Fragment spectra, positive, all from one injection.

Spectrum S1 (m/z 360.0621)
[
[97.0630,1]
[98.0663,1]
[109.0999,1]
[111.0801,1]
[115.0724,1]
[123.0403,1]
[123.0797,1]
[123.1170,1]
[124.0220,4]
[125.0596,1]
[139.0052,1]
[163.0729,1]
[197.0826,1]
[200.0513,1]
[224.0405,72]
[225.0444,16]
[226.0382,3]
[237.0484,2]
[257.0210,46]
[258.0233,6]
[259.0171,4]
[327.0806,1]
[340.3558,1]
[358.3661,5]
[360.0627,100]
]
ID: Best ion formula, uncertain: C20H14N3S2+. RT 478 s.

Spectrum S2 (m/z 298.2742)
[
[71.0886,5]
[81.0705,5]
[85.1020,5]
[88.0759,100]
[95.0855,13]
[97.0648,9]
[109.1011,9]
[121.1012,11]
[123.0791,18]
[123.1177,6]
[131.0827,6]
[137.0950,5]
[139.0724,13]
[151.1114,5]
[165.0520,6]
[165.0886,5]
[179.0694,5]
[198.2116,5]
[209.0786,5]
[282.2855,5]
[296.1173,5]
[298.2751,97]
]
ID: A weak lead: NAE 16:1, C18H35NO2, [M+H]+. The call may need more than this one scan. RT 488 s.

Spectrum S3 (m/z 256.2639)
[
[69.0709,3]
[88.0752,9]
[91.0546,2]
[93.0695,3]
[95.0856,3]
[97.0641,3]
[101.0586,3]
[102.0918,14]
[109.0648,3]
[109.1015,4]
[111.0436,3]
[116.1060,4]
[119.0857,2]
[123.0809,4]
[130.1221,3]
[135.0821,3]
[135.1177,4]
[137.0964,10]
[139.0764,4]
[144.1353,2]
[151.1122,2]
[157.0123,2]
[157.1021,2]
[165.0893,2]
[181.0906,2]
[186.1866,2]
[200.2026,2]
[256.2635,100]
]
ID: Main product ions: 102.0918 C5H12NO+, 88.0752 C4H10NO+. Likely formula C16H33NO ([M+H]+, ion C16H34NO+). RT 494 s.

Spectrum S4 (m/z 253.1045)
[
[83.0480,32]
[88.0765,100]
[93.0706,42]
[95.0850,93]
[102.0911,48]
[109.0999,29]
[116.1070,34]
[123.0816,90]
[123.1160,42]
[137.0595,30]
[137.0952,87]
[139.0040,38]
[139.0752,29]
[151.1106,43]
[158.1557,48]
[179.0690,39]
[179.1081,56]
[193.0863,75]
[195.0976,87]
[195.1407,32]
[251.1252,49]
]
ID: Best ion formula, uncertain: C11H18NaO5+. A better scan would help confirm this. RT 496 s.

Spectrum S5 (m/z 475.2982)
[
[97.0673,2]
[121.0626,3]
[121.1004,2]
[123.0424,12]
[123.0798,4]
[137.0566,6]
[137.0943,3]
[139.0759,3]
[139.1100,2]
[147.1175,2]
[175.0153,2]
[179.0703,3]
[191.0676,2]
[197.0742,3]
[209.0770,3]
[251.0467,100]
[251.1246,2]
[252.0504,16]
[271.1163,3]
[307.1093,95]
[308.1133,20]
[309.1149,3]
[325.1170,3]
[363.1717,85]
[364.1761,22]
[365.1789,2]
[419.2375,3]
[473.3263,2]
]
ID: Likely formula C28H43O4P ([M+H]+, ion C28H44O4P+). Class: Organic phosphoric acids and derivatives. RT 499 s.
Possible structures for C28H43O4P [M+H]+ (probability): bis(2,4-ditert-butylphenyl) hydrogen phosphate, CC(C)(C)c1ccc(OP(=O)(O)Oc2ccc(C(C)(C)C)cc2C(C)(C)C)c(C(C)(C)C)c1 (30%) | bis(2,6-ditert-butylphenyl) hydrogen phosphate, CC(C)(C)c1cccc(C(C)(C)C)c1OP(=O)(O)Oc1c(C(C)(C)C)cccc1C(C)(C)C (7%) | CC(C)(C)CC(C)(C)c1ccc(OP(=O)(O)Oc2ccc(C(C)(C)CC(C)(C)C)cc2)cc1 (4%) | bis(3,5-ditert-butylphenyl) hydrogen phosphate, CC(C)(C)c1cc(OP(=O)(O)Oc2cc(C(C)(C)C)cc(C(C)(C)C)c2)cc(C(C)(C)C)c1 (3%) | not listed (56%)

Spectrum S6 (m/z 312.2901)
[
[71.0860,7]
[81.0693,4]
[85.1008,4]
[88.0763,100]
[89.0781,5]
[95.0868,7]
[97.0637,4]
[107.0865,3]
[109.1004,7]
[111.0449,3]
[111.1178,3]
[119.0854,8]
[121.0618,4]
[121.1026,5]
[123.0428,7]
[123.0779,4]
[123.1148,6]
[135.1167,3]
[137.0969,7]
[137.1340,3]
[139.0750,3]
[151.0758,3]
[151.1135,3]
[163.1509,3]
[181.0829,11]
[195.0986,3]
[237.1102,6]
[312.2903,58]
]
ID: Low-mass fragments fit 109.1004 C8H13+, 88.0763 C4H10NO+, 71.0860 C5H11+. Candidate ion formulas, none certain: C19H38NO2+ 0.55. Top candidate: [M+H]+ of C19H37NO2. RT 512 s.

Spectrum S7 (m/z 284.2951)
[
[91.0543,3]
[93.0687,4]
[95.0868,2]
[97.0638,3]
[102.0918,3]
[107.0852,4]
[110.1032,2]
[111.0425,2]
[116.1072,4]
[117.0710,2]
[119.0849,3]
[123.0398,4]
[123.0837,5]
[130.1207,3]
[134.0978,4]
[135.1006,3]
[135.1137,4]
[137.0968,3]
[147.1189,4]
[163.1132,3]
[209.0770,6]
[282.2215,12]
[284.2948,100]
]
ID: Peaks explained: 116.1072 C6H14NO+, 107.0852 C8H11+. Best ion formula, uncertain: C18H38NO+. RT 526 s.

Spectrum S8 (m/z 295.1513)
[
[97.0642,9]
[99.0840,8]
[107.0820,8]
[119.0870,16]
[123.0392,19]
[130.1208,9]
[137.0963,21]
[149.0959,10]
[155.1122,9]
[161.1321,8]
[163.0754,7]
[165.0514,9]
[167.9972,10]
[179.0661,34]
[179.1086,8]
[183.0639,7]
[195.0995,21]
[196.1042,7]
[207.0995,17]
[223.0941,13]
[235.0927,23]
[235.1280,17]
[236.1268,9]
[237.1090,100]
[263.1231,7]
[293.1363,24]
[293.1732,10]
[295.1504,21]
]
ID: Low-mass fragments fit 137.0963 C9H13O+. RT 561 s.

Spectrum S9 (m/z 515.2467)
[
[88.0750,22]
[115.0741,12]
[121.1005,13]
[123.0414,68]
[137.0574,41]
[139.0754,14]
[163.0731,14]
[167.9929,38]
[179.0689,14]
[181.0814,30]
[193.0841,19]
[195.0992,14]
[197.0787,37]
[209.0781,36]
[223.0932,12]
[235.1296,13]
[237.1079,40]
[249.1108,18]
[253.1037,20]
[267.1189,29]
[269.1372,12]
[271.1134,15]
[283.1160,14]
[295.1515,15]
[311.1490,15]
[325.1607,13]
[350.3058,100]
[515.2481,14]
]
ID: Best ion formula, uncertain: C21H35N6O9+. The call may need more than this one scan. RT 570 s.

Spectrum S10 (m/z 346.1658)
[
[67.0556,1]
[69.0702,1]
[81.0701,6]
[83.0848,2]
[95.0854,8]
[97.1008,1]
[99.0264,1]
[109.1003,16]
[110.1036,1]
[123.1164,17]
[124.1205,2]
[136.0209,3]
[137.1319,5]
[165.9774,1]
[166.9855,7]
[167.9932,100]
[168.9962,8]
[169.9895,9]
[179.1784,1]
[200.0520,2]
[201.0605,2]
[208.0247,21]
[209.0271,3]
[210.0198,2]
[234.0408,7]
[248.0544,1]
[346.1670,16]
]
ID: Best ion formula, uncertain: C19H24NO5+. The call may need more than this one scan. RT 577 s.

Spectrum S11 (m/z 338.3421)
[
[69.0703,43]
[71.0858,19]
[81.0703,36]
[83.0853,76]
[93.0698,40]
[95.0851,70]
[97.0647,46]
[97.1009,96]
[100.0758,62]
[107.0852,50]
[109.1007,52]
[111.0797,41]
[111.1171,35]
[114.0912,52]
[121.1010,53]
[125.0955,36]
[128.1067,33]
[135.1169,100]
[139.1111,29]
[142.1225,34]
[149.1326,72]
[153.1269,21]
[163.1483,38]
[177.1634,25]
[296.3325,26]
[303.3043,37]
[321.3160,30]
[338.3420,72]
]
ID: Losses from the precursor: NH3 to 321.3160, H2O + NH3 to 303.3043. Assigned ions: 149.1326 C11H17+, 135.1169 C10H15+, 97.1009 C7H13+, 83.0853 C6H11+. Likely formula C22H43NO ([M+H]+, ion C22H44NO+). Class: Fatty Acyls. RT 579 s.

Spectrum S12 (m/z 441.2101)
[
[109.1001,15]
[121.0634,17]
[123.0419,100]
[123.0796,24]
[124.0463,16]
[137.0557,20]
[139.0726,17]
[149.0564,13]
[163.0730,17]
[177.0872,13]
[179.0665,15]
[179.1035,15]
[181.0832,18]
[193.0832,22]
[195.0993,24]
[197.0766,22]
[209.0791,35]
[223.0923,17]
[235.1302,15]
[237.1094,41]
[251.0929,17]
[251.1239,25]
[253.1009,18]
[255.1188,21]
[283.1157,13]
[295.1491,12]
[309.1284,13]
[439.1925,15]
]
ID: Low-mass fragments fit 109.1001 C8H13+. RT 586 s.

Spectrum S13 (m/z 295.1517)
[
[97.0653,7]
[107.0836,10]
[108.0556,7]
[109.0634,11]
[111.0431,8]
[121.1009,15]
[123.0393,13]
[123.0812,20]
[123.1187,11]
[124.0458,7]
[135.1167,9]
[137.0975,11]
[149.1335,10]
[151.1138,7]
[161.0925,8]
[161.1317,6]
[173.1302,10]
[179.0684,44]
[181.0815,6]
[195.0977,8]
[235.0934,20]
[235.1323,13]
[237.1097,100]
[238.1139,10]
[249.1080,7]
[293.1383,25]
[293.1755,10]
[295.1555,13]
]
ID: Best ion formula, uncertain: C11H23N2O7+. The call may need more than this one scan. RT 592 s.

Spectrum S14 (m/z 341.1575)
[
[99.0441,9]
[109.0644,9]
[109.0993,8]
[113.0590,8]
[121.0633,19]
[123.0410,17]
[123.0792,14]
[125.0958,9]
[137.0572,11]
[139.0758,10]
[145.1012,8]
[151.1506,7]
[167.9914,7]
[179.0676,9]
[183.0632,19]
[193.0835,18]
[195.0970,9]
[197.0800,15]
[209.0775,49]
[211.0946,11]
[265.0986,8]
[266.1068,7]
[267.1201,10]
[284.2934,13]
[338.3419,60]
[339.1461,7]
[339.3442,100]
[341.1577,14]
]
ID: Best ion formula, uncertain: C15H26NaO7+. This ion alone may not settle the call. RT 597 s.

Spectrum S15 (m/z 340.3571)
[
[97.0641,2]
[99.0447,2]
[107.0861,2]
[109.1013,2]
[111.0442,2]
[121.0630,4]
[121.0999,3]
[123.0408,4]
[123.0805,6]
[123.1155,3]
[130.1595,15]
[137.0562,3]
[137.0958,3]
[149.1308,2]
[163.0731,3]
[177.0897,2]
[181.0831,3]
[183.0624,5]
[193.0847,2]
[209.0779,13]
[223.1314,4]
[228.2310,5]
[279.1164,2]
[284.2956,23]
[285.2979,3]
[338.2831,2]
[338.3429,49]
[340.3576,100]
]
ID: Fragments: 284.2956 C18H38NO+, 228.2310 C14H30NO+, 130.1595 C8H20N+, 109.1013 C8H13+, 107.0861 C8H11+, 97.0641 C6H9O+. Likely formula C22H45NO ([M+H]+, ion C22H46NO+). RT 601 s.

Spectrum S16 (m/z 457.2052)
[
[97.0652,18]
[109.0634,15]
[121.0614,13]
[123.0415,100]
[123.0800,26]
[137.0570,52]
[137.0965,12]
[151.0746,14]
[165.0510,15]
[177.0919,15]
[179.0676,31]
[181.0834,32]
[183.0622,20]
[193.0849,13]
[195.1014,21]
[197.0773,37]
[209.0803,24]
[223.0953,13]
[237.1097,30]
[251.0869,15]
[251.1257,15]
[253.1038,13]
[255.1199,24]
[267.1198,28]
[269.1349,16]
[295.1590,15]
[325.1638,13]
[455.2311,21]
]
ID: Losses from the precursor: C5H8O4 to 325.1638. Best ion formula, uncertain: C20H34NaO10+. The call may need more than this one scan. RT 601 s.

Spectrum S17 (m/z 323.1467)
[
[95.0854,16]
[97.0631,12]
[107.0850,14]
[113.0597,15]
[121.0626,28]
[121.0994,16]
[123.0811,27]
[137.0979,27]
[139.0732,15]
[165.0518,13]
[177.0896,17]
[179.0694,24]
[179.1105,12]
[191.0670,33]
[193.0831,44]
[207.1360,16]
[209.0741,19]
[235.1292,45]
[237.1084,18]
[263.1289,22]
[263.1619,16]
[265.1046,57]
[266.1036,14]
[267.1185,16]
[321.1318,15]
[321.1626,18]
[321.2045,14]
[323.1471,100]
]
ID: Best ion formula, uncertain: C15H24NaO6+. A better scan would help confirm this. RT 604 s.

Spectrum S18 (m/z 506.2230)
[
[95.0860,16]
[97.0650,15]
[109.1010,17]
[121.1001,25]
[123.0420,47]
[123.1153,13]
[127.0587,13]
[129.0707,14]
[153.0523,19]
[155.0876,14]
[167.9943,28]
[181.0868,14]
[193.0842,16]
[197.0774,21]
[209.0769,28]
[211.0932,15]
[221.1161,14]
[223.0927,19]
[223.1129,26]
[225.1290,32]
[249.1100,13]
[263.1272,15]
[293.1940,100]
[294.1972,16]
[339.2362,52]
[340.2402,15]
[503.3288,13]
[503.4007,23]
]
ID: Low-mass fragments fit 109.1010 C8H13+, 97.0650 C6H9O+, 95.0860 C7H11+. RT 604 s.

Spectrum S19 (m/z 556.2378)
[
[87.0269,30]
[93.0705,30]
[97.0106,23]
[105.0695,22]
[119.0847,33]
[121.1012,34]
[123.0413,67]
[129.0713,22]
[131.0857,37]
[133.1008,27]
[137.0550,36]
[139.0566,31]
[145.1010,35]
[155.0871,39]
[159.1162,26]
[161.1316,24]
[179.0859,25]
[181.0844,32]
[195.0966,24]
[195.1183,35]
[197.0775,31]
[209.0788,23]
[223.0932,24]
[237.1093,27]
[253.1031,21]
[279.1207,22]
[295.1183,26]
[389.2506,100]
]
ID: Low-mass fragments fit 145.1010 C11H13+, 131.0857 C10H11+, 121.1012 C9H13+. RT 605 s.

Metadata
Source given for the study: food metagenome
Instrument: maXis
Preparation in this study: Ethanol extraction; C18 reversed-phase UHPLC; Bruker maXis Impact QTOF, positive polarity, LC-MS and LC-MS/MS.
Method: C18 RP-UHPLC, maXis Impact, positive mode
Setting: Amazon food
Extract: ethanol
Food: Boiled fish
Material: food
Dataset: UrbanizationGradient Foods
